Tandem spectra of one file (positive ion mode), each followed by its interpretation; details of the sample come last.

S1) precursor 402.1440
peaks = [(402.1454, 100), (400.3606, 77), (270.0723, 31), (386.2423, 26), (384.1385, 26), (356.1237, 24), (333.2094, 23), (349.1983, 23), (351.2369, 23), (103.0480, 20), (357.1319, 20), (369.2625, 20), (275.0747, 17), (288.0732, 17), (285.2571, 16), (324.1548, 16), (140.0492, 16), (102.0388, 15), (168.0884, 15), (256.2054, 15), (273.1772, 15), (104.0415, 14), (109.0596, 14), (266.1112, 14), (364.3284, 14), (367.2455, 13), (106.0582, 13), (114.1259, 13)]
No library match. Formula: undetermined. Fragments with one fitting formula: 114.1259 C7H16N+, 103.0480 C3H7N2O2+. RT = 1097 s

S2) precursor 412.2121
peaks = [(141.0704, 100, "C11H9+"), (95.0457, 87), (129.0690, 26, "C10H9+"), (155.0857, 22, "C12H11+"), (115.0572, 21), (117.0707, 20, "C9H9+"), (153.0721, 20), (166.0754, 19), (142.0737, 18), (165.0657, 15), (156.0914, 9), (154.0766, 9), (183.0814, 8, "C13H11O+"), (181.0918, 8), (96.0494, 7), (241.1139, 7), (410.3192, 6), (128.0600, 6), (130.0776, 6), (169.1021, 6, "C13H13+"), (259.1424, 5), (105.0690, 5, "C8H9+"), (91.0470, 4), (394.2924, 4), (98.0939, 4), (136.0579, 3), (223.1046, 3), (197.1084, 3)]
Tentative composition C24H30NO5+. (p = 0.58). RT = 1106 s

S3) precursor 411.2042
peaks = [(266.1273, 100, "C16H16N3O+"), (294.1225, 31, "C17H16N3O2+"), (267.1301, 19), (411.2013, 7, "precursor"), (295.1228, 6, "C21H15N2+"), (185.0726, 4), (167.0659, 4)]
[M+H]+ of C22H26N4O4; probably CC(C)C(NC(=O)C(NC(=O)c1cc2c(cn1)[nH]c1ccccc12)C(C)C)C(=O)O or a near isomer. Likely class: Carboxylic acids and derivatives. (p = 0.74). RT = 1124 s.
Candidates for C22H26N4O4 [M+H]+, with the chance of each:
  CC(C)C(NC(=O)C(NC(=O)c1cc2c(cn1)[nH]c1ccccc12)C(C)C)C(=O)O 74%
  other 26%

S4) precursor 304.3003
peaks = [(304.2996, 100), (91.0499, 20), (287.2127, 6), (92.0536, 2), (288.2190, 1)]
Tentative composition C21H38N+. RT = 1125 s

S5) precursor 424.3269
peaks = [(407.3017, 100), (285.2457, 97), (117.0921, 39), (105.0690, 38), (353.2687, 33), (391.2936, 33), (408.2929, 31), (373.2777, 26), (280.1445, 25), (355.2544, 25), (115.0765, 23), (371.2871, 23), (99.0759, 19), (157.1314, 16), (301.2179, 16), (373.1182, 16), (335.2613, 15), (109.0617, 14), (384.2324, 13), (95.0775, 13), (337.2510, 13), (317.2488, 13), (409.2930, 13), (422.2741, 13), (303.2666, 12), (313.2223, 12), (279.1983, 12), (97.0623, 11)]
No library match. Formula: undetermined. Precursor loses NH3 to 407.3017. Fragments with one fitting formula: 117.0921 C6H13O2+, 115.0765 C6H11O2+. RT = 1150 s

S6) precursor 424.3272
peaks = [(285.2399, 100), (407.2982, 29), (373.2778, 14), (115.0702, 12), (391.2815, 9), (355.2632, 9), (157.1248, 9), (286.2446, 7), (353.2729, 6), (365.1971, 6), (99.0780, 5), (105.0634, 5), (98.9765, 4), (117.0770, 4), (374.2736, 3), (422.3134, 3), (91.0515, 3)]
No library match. Formula: undetermined. Precursor loses NH3 to 407.2982. RT = 1153 s

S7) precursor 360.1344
peaks = [(314.1281, 100, "C20H16N3O+"), (360.1336, 62, "precursor"), (315.1313, 21), (167.0601, 5, "C11H7N2+"), (140.0513, 5), (296.1141, 3)]
[M+H]+ of C21H17N3O3; best candidate, uncertain: O=C(NC(Cc1ccccc1)C(=O)O)c1nccc2c1[nH]c1ccccc12. (p = 0.65). RT = 1174 s.
Candidates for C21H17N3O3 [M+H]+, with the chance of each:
  O=C(NC(Cc1ccccc1)C(=O)O)c1nccc2c1[nH]c1ccccc12 65%
  O=C(NC(Cc1ccccc1)C(=O)O)c1cc2c(cn1)[nH]c1ccccc12 4%
  other 31%

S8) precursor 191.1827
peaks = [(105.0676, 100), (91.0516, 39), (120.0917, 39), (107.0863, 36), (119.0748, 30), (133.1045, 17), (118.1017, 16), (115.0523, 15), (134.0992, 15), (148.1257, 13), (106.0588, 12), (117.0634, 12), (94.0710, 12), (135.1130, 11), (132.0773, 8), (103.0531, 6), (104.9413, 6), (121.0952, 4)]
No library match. Formula: undetermined. RT = 1192 s

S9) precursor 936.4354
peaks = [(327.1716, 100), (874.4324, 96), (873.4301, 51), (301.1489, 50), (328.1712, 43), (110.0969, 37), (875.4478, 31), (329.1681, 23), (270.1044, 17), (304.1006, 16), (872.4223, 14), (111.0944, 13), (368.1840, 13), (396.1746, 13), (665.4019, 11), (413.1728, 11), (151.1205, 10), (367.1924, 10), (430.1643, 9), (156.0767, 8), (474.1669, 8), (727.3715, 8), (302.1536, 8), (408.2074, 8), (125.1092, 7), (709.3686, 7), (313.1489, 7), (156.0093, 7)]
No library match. Formula: undetermined. Precursor loses CH2O2 + H2O to 872.4223. Fragments with one fitting formula: 110.0969 C7H12N+. RT = 1219 s

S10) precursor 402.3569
peaks = [(283.2604, 100, "C18H35O2+"), (402.3555, 60, "precursor"), (284.2641, 18), (285.2602, 5)]
Tentative composition C23H48NO4+. A better scan would help confirm this. (p = 0.71). RT = 1237 s.
Candidates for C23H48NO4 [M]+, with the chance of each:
  2-hexadecanoyloxyethyl-bis(2-hydroxyethyl)-methylazanium, CCCCCCCCCCCCCCCC(=O)OCC[N+](C)(CCO)CCO 21%
  other 79%

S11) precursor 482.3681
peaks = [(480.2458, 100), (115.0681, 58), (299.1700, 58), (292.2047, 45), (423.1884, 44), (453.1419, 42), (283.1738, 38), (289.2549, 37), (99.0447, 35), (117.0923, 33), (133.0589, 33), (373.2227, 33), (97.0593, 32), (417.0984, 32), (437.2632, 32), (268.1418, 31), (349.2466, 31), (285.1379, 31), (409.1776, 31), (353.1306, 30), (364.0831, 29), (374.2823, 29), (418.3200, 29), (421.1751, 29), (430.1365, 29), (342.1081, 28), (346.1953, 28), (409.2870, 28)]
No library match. Formula: undetermined. Fragments with one fitting formula: 117.0923 C6H13O2+. RT = 1244 s

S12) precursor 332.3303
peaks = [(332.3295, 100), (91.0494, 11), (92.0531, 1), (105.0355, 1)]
Tentative composition C23H42N+. RT = 1252 s

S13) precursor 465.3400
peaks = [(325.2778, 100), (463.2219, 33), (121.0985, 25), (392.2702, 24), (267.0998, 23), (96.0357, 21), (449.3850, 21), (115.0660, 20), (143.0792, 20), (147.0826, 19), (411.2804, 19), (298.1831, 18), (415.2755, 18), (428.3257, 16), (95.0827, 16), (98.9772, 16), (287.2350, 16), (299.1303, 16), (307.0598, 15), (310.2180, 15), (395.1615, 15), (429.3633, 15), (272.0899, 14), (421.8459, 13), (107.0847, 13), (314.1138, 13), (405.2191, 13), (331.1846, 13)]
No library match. Formula: undetermined. Precursor loses HCl to 429.3633. RT = 1259 s

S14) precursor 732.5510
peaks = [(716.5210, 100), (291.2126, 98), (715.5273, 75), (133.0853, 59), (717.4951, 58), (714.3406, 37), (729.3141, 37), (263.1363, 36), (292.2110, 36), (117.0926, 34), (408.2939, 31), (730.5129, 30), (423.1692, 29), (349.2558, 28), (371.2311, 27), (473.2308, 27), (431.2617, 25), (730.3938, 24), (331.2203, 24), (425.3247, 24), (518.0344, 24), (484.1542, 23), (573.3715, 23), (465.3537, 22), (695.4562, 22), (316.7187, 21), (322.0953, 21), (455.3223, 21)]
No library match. Candidate ion formulas, none certain: C40H79NO8P+ (63% of fragment height). RT = 1291 s

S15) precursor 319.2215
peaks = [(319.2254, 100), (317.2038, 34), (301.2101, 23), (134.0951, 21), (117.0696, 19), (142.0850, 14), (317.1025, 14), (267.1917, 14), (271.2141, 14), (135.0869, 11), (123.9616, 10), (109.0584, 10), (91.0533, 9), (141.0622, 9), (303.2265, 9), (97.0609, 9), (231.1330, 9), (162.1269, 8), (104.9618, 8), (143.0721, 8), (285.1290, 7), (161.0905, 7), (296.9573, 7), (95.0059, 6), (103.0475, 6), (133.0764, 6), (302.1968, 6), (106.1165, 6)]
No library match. Candidate ion formulas, none certain: C15H31N2O5+ (74% of fragment height). The first would be C15H30N2O5 as [M+H]+. Under C15H31N2O5+: main product ions: 302.1968 C15H28NO5+, 301.2101 C15H29N2O4+, 267.1917 C11H27N2O5+, 231.1330 C10H19N2O4+, 162.1269 C11H16N+, 161.0905 C6H13N2O3+, 142.0850 C7H12NO2+, 134.0951 C9H12N+, 133.0764 C8H9N2+, 117.0696 C9H9+, 109.0584 C2H9N2O3+, 91.0533 C7H7+. Precursor loses H2O to 301.2101. RT = 1294 s

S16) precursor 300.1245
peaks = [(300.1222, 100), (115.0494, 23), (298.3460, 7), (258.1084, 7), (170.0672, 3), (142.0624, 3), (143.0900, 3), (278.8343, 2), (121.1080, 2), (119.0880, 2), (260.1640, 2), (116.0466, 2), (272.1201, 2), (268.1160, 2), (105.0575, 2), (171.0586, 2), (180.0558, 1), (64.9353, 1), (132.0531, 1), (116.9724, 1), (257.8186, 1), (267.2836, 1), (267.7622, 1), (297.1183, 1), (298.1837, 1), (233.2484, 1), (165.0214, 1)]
Tentative composition C17H18NO4+. A better scan would help confirm this. RT = 1316 s

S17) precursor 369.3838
peaks = [(369.3824, 100, "precursor"), (324.3247, 45, "C21H42NO+"), (325.3272, 8)]
[M+H]+ of C23H48N2O; probably Stearamidopropyl dimethylamine, CCCCCCCCCCCCCCCCCC(=O)NCCCN(C)C or a near isomer. Likely class: Fatty Acyls. (p = 0.80). RT = 1317 s.
Candidates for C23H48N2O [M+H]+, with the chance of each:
  Stearamidopropyl dimethylamine, CCCCCCCCCCCCCCCCCC(=O)NCCCN(C)C 80%
  other 20%

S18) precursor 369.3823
peaks = [(369.3827, 100, "precursor"), (324.3240, 48, "C21H42NO+"), (325.3262, 10)]
[M+H]+ of C23H48N2O; probably Stearamidopropyl dimethylamine, CCCCCCCCCCCCCCCCCC(=O)NCCCN(C)C or a near isomer. Likely class: Fatty Acyls. (p = 0.80). RT = 1321 s.
Candidates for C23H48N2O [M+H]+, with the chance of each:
  Stearamidopropyl dimethylamine, CCCCCCCCCCCCCCCCCC(=O)NCCCN(C)C 80%
  other 20%

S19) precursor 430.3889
peaks = [(311.2932, 100, "C20H39O2+"), (430.3849, 85, "precursor"), (312.2951, 19), (115.0714, 4), (313.2972, 3)]
[M]+ of C25H52NO4; a weak lead is bis(2-hydroxyethyl)-methyl-(2-octadecanoyloxyethyl)azanium, CCCCCCCCCCCCCCCCCC(=O)OCC[N+](C)(CCO)CCO or something close to it. (p = 0.61). RT = 1358 s.
Candidates, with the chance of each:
  bis(2-hydroxyethyl)-methyl-(2-octadecanoyloxyethyl)azanium, CCCCCCCCCCCCCCCCCC(=O)OCC[N+](C)(CCO)CCO as [M]+ 61%
  2-(2-prop-2-enoxyethoxy)ethyl octadecanoate, C=CCOCCOCCOC(=O)CCCCCCCCCCCCCCCCC as [M+NH4]+ 4%
  2-[2-[2-(methylamino)ethoxy]ethoxy]ethyl octadecanoate, CCCCCCCCCCCCCCCCCC(=O)OCCOCCOCCNC as [M+H]+ 3%
  other 32%

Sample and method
Organism or sample type: Bacteria (unidentified marine isolate)
MS platform: micrOTOF-Q II
Study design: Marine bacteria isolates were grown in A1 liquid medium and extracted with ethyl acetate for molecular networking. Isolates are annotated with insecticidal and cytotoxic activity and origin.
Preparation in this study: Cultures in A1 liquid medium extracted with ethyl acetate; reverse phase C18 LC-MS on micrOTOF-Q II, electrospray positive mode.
Sample metadata: material: bacterial culture extract; method: C18 reverse phase, ESI positive, micrOTOF-Q II; medium: A1 liquid medium; insecticidal activity class: C; extract: ethyl acetate
Study: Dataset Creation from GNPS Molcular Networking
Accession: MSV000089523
